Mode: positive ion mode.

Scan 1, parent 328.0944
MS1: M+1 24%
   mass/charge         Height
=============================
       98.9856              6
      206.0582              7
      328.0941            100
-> Likely Benzoylecgonine, CN1C2CCC1C(C(=O)O)C(OC(=O)c1ccccc1)C2 (C16H19NO4, [M+K]+). Likely class: Benzene and substituted derivatives. Another ion of the same compound would help confirm this. Confidence 0.85. Retention 6.5 min. Collision energy 32.

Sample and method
Species: Homo sapiens
Mass spectrometer: Thermo Q Exactive HF-X Orbitrap
Material: NIST SRM 1950 blood plasma
Run type: standard
This injection: chromatography: Reversed phase; Acquity UPLC HSS T3 C18 (100 x 2.1mm, 1.8um)
Project: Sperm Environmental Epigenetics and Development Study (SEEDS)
